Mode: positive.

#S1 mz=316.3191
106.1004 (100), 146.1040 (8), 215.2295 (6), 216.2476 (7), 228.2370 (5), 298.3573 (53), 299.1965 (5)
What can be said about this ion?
Best ion formula, uncertain: C19H42NO2+. A better scan would help confirm this. Some main peaks are unassigned, so the spectrum may be mixed. Elutes at 11.3 min.

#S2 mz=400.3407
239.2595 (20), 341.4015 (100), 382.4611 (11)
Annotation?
Best ion formula, uncertain: C23H46NO4+. A better scan would help confirm this. Some main peaks are unassigned, so the spectrum may be mixed. Elutes at 11.6 min.

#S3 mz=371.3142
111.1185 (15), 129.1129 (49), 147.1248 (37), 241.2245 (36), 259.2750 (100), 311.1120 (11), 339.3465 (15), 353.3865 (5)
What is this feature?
Best ion formula, uncertain: C22H43O4+. A better scan would help confirm this. Some main peaks are unassigned, so the spectrum may be mixed. Elutes at 11.7 min.

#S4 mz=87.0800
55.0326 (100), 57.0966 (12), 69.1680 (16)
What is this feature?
Ion formula C5H11O+; adduct and structure open. A better scan would help confirm this. Some main peaks are unassigned, so the spectrum may be mixed. Elutes at 12.0 min.

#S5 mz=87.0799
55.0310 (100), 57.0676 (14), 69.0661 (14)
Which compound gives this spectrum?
Ion formula C5H11O+; adduct and structure open. A better scan would help confirm this. Some main peaks are unassigned, so the spectrum may be mixed. Elutes at 12.1 min.

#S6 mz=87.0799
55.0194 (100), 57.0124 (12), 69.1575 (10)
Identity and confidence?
Best ion formula, uncertain: C5H11O+. A better scan would help confirm this. Some main peaks are unassigned, so the spectrum may be mixed. Elutes at 12.1 min.

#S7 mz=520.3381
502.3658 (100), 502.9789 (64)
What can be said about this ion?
Best ion formula, uncertain: C26H51NO7P+. A better scan would help confirm this. Some main peaks are unassigned, so the spectrum may be mixed. Elutes at 12.2 min.

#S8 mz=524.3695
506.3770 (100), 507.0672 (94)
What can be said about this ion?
Best ion formula, uncertain: C26H55NO7P+. A better scan would help confirm this. Some main peaks are unassigned, so the spectrum may be mixed. Elutes at 12.7 min.

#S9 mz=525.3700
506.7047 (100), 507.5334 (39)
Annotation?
Best ion formula, uncertain: C26H55NO7P+. What was isolated is the M+1 isotope of that ion. Elutes at 12.8 min.

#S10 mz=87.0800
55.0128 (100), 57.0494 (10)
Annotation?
Best ion formula, uncertain: C5H11O+. A better scan would help confirm this. Some main peaks are unassigned, so the spectrum may be mixed. Elutes at 13.0 min.

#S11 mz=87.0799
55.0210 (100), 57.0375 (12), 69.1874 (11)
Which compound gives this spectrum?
Ion formula C5H11O+; adduct and structure open. A better scan would help confirm this. Some main peaks are unassigned, so the spectrum may be mixed. Elutes at 13.1 min.

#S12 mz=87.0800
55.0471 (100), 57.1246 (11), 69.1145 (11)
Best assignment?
Best ion formula, uncertain: C5H11O+. A better scan would help confirm this. Some main peaks are unassigned, so the spectrum may be mixed. Elutes at 13.1 min.

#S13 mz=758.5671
478.4166 (42), 479.4189 (14), 496.3950 (100), 497.3953 (34, C26H58O6P+), 498.4250 (5), 502.3958 (63), 503.3753 (24), 504.3906 (9), 520.3790 (15, C27H55NO6P+), 521.3672 (7), 575.5595 (26), 576.5563 (11)
Best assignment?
Best ion formula, uncertain: C42H81NO8P+. Elutes at 13.3 min.

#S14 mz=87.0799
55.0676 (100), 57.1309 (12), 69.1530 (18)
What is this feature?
Best ion formula, uncertain: C5H11O+. A better scan would help confirm this. Some main peaks are unassigned, so the spectrum may be mixed. Elutes at 13.3 min.

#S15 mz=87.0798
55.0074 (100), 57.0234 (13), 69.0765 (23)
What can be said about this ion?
Best ion formula, uncertain: C5H11O+. A better scan would help confirm this. Some main peaks are unassigned, so the spectrum may be mixed. Elutes at 13.4 min.

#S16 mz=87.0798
55.0543 (100, C4H7+ (CH4O lost)), 56.9612 (13), 69.1615 (19)
What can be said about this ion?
Best ion formula, uncertain: C5H11O+. Elutes at 13.4 min.
Chance of each structure for C5H10O [M+H]+: 2-methylbutanal, CCC(C)C=O (0.25); Methyl isopropyl ketone, CC(=O)C(C)C (0.04); 2-Pentanone, CCCC(C)=O (0.03); something else (0.68)

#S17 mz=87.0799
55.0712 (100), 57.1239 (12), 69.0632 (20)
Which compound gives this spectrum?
Ion formula C5H11O+; adduct and structure open. A better scan would help confirm this. Some main peaks are unassigned, so the spectrum may be mixed. Elutes at 13.4 min.

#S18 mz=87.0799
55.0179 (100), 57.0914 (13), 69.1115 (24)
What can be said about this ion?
Best ion formula, uncertain: C5H11O+. A better scan would help confirm this. Some main peaks are unassigned, so the spectrum may be mixed. Elutes at 13.5 min.

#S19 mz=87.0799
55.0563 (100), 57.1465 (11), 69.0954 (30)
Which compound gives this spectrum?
Ion formula C5H11O+; adduct and structure open. A better scan would help confirm this. Some main peaks are unassigned, so the spectrum may be mixed. Elutes at 13.5 min.

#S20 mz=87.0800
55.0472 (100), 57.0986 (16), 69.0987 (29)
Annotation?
Best ion formula, uncertain: C5H11O+. A better scan would help confirm this. Some main peaks are unassigned, so the spectrum may be mixed. Elutes at 13.5 min.

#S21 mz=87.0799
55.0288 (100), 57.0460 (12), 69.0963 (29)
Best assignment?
Best ion formula, uncertain: C5H11O+. A better scan would help confirm this. Some main peaks are unassigned, so the spectrum may be mixed. Elutes at 13.6 min.

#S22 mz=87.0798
55.0555 (100, C4H7+ (CH4O lost)), 57.0558 (13), 69.1549 (32)
What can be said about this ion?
Best ion formula, uncertain: C5H11O+. A better scan would help confirm this. Elutes at 13.6 min.
Chance of each structure for C5H10O [M+H]+: 2-methylbutanal, CCC(C)C=O (0.23); Methyl isopropyl ketone, CC(=O)C(C)C (0.03); something else (0.74)

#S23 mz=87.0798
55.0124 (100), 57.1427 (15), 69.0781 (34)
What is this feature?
Best ion formula, uncertain: C5H11O+. A better scan would help confirm this. Some main peaks are unassigned, so the spectrum may be mixed. Elutes at 13.6 min.

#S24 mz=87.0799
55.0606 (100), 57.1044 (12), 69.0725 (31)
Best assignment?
Ion formula C5H11O+; adduct and structure open. A better scan would help confirm this. Some main peaks are unassigned, so the spectrum may be mixed. Elutes at 13.6 min.

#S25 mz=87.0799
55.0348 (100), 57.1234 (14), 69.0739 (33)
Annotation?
Ion formula C5H11O+; adduct and structure open. A better scan would help confirm this. Some main peaks are unassigned, so the spectrum may be mixed. Elutes at 13.6 min.

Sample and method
Organism or sample type: Homo sapiens
Mass spectrometer: LTQ Orbitrap Velos (Thermo Scientific)
Study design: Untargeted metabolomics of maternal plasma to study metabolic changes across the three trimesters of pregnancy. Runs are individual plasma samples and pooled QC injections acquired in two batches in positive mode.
Material: maternal plasma
Study: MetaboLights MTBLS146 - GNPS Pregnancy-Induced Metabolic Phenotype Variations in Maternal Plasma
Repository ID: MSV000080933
